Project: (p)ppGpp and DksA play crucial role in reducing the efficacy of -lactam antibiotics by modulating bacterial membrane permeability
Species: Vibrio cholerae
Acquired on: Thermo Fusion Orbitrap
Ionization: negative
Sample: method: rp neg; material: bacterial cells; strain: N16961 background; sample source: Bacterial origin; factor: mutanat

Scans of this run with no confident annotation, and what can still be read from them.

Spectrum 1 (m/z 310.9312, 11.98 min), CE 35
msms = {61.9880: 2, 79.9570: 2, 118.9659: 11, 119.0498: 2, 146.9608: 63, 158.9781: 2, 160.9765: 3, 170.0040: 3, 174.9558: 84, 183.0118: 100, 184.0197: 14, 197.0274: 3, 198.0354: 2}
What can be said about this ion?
Likely inorganic or metal-containing ion. Estimated probability 0.80. The spectrum may be mixed.

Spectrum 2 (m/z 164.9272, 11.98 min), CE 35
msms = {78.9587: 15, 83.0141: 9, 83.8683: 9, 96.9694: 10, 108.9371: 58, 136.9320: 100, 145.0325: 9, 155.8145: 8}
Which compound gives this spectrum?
Likely inorganic or metal-containing ion. Estimated probability 0.80.

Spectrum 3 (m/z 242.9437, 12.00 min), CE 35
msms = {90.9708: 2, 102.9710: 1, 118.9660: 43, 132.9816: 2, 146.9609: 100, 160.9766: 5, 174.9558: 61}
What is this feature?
Likely inorganic or metal-containing ion. Estimated probability 0.80.

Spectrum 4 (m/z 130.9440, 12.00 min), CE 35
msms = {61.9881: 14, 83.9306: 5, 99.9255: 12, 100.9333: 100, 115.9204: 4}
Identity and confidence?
Likely inorganic or metal-containing ion. Estimated probability 0.80.

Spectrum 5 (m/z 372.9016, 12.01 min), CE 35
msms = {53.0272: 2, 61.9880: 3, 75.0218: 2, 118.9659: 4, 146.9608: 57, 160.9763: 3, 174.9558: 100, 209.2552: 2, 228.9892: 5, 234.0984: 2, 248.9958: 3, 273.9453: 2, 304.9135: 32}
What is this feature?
Likely inorganic or metal-containing ion. Estimated probability 0.80.

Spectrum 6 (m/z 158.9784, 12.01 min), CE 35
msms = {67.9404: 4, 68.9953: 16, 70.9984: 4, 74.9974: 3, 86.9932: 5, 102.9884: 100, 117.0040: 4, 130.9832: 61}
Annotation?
Likely magnesium adduct ion: MgC3H3O6-. This scan alone may not settle the call. Estimated probability 0.84.

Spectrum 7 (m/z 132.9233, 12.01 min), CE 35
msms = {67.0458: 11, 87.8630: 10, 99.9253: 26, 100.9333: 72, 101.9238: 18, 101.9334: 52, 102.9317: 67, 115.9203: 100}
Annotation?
Likely inorganic or metal-containing ion. Estimated probability 0.80.

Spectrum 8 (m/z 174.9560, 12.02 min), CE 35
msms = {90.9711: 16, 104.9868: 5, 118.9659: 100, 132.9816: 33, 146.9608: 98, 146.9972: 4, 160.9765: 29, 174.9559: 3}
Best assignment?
Likely calcium adduct ion: CaC3H3O6-. Estimated probability 0.89.

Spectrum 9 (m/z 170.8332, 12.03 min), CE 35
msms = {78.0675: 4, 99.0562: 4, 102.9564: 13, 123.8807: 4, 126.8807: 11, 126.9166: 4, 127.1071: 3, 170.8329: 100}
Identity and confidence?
Likely inorganic or metal-containing ion. Estimated probability 0.80.

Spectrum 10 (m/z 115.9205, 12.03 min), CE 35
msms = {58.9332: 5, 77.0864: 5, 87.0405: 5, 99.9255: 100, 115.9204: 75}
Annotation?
Likely inorganic or metal-containing ion. Estimated probability 0.65.

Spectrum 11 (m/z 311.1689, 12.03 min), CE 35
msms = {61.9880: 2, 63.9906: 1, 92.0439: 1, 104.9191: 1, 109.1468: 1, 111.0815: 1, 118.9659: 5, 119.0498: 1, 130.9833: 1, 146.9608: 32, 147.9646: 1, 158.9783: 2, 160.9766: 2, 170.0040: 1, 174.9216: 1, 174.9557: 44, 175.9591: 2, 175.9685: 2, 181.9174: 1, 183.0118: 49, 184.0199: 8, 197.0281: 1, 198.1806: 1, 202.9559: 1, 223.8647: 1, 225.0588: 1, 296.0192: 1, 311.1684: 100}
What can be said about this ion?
C17H27O3S-; most likely C17H28O3S as [M-H]-. No structure assigned.

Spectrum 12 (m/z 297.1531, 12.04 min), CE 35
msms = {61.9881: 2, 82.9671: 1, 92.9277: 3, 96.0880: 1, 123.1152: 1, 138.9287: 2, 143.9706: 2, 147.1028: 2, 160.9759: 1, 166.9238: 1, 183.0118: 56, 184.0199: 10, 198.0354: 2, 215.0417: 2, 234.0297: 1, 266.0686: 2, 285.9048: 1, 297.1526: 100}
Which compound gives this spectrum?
Ion formula probably C16H25O3S-. This spectrum alone may not be enough to confirm it. Estimated probability 0.83.
Annotated peaks: 183.0118 C8H7O3S- (loss of C8H18); 184.0199 C8H8O3S-•; 297.1526 C16H25O3S- (precursor)
Ranked candidates for C16H26O3S [M-H]-: 4-decan-3-ylbenzenesulfonic acid, CCCCCCCC(CC)c1ccc(S(=O)(=O)O)cc1, p=13%; 4-decan-2-ylbenzenesulfonic acid, CCCCCCCCC(C)c1ccc(S(=O)(=O)O)cc1, p=5%; 4-decylbenzenesulfonic acid, CCCCCCCCCCc1ccc(S(=O)(=O)O)cc1, p=3%; 4-decan-5-ylbenzenesulfonic acid, CCCCCC(CCCC)c1ccc(S(=O)(=O)O)cc1, p=3%; C10-LAS, CCCCCCC(CCC)c1ccc(S(=O)(=O)O)cc1, p=3%; none of these, p=73%

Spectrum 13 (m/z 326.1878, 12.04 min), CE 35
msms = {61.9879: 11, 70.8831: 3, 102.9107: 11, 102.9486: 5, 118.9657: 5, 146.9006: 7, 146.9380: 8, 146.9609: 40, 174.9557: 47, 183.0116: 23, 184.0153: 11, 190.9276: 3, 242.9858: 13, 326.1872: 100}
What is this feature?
Ion formula C18H29O3S-; adduct and structure open. The selected precursor is its M+1 isotope peak.

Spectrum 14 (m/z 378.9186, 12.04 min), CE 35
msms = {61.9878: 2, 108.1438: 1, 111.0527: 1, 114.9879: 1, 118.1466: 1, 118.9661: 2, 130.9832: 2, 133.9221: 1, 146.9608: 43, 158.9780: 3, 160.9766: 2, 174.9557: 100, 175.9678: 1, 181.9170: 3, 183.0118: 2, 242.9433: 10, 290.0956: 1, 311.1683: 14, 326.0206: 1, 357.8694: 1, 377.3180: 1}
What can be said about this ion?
Likely inorganic or metal-containing ion. Estimated probability 0.80.

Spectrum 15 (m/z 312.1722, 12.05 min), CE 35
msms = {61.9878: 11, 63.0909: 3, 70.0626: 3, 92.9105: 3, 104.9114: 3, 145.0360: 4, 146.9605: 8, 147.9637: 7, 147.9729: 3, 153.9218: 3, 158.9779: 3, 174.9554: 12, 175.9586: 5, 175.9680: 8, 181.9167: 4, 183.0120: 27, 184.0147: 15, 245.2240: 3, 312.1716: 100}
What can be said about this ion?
Ion formula C17H27O3S-; adduct and structure open. The selected precursor is its M+1 isotope peak.

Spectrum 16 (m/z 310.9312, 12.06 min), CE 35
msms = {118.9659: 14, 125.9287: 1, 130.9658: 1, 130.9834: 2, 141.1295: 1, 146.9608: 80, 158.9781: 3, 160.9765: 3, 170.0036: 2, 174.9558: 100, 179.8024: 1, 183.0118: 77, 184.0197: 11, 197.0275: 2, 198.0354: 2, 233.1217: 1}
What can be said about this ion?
Likely inorganic or metal-containing ion. Estimated probability 0.80. The spectrum may be mixed.
